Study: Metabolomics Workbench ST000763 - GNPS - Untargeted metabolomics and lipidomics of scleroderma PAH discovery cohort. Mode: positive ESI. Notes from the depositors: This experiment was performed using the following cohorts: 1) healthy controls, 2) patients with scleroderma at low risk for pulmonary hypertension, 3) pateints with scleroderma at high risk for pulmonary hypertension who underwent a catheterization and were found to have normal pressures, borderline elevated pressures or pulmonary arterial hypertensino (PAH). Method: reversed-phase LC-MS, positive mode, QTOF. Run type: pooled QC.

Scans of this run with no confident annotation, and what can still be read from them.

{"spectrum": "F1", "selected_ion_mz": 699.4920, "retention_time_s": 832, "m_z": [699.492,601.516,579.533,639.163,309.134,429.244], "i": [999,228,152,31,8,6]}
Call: Ion C37H73NaO8P+, likely [M+Na]+ of C37H73O8P; structure open. Class: Glycerophospholipids. A better scan would help confirm this.
Annotated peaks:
m/z 579.533 C35H72NaO4+ loss of C2HO4P
m/z 601.516 C37H70NaO4+ loss of H3PO4
m/z 699.492 precursor

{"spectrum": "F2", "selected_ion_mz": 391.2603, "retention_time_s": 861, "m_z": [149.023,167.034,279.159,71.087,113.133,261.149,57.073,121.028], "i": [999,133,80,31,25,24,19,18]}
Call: Tentative formulas, best first: C20H40O5P+ (69% of fragment height); C22H35N2O4+ (87% of fragment height).

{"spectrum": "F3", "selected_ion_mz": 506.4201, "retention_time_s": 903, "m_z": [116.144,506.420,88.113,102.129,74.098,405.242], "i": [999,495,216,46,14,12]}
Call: Tentative formulas, best first: C31H56NO4+ (52% of fragment height). By mass alone: 116.144 C7H18N+.

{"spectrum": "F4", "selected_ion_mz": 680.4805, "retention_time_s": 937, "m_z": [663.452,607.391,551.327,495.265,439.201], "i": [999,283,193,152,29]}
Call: [M+NH4]+ of C42H63O4P; probably Tris(2,4-di-tert-butylphenyl)phosphate, CC(C)(C)c1ccc(OP(=O)(Oc2ccc(C(C)(C)C)cc2C(C)(C)C)Oc2ccc(C(C)(C)C)cc2C(C)(C)C)c(C(C)(C)C)c1 or a near isomer. Class: Organic phosphoric acids and derivatives.
Annotated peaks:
m/z 495.265 C30H40O4P+ loss of C12H27N
m/z 551.327 C34H48O4P+ loss of C8H19N
m/z 607.391 C38H56O4P+ loss of C4H11N
m/z 663.452 C42H64O4P+ loss of NH3
Chance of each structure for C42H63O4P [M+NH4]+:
0.36 Tris(2,4-di-tert-butylphenyl)phosphate, CC(C)(C)c1ccc(OP(=O)(Oc2ccc(C(C)(C)C)cc2C(C)(C)C)Oc2ccc(C(C)(C)C)cc2C(C)(C)C)c(C(C)(C)C)c1
0.64 none of these

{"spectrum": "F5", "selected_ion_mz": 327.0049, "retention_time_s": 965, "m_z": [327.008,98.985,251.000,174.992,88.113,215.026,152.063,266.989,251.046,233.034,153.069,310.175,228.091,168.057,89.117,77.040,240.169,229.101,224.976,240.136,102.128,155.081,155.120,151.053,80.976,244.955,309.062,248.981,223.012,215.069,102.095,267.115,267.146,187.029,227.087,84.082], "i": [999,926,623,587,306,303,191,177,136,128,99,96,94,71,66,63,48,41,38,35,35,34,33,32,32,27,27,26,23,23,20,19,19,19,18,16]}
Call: Best ion formula, uncertain: C9H19Cl3O4P+.

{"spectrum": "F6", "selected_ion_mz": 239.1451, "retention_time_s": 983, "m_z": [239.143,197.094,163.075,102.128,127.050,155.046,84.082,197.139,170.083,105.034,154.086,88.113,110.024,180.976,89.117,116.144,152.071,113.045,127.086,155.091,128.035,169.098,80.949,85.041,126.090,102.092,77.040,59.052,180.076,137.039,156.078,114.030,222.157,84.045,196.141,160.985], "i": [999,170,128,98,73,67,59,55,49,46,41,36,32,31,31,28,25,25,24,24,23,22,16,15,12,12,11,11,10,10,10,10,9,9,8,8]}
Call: By mass alone: 116.144 C7H18N+, 88.113 C5H14N+, 77.040 C6H5+.

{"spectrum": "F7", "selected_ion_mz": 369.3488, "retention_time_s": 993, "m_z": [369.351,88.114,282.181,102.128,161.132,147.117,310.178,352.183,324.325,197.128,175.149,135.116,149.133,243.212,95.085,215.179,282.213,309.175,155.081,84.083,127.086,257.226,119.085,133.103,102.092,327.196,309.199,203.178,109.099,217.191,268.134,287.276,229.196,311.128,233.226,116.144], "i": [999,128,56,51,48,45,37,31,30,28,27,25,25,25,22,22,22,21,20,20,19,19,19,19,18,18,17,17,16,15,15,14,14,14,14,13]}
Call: By mass alone: 161.132 C12H17+, 149.133 C11H17+, 147.117 C11H15+, 119.085 C9H11+, 116.144 C7H18N+, 102.128 C6H16N+, 95.085 C7H11+.

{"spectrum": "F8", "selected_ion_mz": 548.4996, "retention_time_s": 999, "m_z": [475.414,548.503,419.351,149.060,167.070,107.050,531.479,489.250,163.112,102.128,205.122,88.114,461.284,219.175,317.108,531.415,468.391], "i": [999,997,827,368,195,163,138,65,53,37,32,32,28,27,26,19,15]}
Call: [M+NH4]+ of C35H62O3; probably Irganox 1076, CCCCCCCCCCCCCCCCCCOC(=O)CCc1cc(C(C)(C)C)c(O)c(C(C)(C)C)c1 or a near isomer. Class: Fatty Acyls.
Annotated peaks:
m/z 107.050 C7H7O+
m/z 149.060 C9H9O2+
m/z 163.112 C11H15O+
m/z 167.070 C9H11O3+
m/z 419.351 C27H47O3+ loss of C8H19N
m/z 475.414 C31H55O3+ loss of C4H11N
m/z 531.479 C35H63O3+ loss of NH3
m/z 548.503 precursor
Chance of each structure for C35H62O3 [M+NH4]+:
0.39 Irganox 1076, CCCCCCCCCCCCCCCCCCOC(=O)CCc1cc(C(C)(C)C)c(O)c(C(C)(C)C)c1
0.03 octadecyl 3-(2,3-ditert-butyl-4-hydroxyphenyl)propanoate, CCCCCCCCCCCCCCCCCCOC(=O)CCc1ccc(O)c(C(C)(C)C)c1C(C)(C)C
0.58 none of these

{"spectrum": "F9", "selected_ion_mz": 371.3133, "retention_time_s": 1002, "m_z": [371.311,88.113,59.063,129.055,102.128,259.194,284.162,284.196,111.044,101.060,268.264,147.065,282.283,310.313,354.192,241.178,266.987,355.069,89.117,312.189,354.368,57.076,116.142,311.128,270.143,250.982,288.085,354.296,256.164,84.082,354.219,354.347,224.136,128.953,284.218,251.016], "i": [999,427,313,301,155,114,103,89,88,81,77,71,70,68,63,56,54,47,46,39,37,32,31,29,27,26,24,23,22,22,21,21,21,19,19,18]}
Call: By mass alone: 129.055 C6H9O3+, 111.044 C6H7O2+, 102.128 C6H16N+, 88.113 C5H14N+.

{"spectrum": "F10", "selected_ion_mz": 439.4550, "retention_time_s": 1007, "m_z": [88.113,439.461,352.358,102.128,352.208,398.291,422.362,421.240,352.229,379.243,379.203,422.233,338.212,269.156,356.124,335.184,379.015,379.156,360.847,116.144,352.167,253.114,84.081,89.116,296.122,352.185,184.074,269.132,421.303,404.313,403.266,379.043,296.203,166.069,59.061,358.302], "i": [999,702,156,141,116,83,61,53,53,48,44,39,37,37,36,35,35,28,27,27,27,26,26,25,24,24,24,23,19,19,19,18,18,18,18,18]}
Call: By mass alone: 102.128 C6H16N+, 88.113 C5H14N+.

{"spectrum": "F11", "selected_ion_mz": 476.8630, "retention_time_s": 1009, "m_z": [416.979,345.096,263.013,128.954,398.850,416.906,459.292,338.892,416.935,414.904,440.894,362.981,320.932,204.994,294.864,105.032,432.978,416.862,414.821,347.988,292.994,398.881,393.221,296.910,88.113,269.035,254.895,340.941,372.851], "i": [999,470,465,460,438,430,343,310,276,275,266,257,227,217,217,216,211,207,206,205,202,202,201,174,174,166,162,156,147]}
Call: Likely inorganic or metal-containing ion.

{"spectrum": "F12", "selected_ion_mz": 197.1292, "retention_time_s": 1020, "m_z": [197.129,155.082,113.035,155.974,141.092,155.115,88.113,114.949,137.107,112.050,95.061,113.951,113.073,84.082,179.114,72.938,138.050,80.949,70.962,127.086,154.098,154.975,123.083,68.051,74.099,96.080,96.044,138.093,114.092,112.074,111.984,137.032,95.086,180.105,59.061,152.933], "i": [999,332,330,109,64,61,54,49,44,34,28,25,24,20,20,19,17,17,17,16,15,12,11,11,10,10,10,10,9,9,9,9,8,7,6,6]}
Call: Neutral losses: C3H6 to 155.082, C2H4O2 to 137.107. By mass alone: 155.082 C7H11N2O2+, 141.092 C8H13O2+, 137.107 C8H13N2+, 113.035 C4H5N2O2+, 95.061 C5H7N2+.

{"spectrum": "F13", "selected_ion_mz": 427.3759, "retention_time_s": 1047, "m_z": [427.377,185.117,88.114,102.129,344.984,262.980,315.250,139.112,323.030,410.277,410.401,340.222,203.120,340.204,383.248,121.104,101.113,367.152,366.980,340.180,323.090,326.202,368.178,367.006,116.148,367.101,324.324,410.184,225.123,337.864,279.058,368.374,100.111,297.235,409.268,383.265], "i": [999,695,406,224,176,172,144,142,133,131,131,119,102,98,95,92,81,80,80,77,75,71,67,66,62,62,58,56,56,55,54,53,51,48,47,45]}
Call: By mass alone: 139.112 C9H15O+, 102.129 C6H16N+.

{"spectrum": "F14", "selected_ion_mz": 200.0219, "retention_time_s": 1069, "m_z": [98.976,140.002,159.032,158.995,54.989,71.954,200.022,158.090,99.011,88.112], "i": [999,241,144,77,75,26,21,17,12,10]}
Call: Reads as calcium adduct ion (CaC6H10NO4+).

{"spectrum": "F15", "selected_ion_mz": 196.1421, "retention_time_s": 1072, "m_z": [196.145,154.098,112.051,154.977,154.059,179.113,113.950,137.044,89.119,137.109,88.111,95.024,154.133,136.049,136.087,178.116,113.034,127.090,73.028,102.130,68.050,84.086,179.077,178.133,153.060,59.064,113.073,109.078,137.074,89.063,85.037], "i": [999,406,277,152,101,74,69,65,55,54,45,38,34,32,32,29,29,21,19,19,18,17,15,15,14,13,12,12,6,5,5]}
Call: By mass alone: 95.024 C4H3N2O+, 88.111 C5H14N+.

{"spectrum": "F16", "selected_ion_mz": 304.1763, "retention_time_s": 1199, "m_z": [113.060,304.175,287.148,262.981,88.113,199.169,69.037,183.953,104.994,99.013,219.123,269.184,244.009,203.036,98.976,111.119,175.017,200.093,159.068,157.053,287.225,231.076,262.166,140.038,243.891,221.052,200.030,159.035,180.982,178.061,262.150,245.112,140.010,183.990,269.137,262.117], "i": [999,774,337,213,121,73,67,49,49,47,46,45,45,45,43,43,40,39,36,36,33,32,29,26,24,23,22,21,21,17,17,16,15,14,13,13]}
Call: [M+NH4]+ of C14H22O6; a weak lead is C=C(C)C(=O)OCCOCCOCCOC(=O)C(=C)C or something close to it.
Annotated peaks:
m/z 113.060 C6H9O2+ loss of C8H17NO4
m/z 199.169 C12H23O2+ loss of C2H3NO4
m/z 219.123 C10H19O5+ loss of C4H7NO
m/z 287.148 C14H23O6+ loss of NH3
m/z 304.175 precursor
Chance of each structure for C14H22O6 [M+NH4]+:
0.42 C=C(C)C(=O)OCCOCCOCCOC(=O)C(=C)C
0.58 none of these
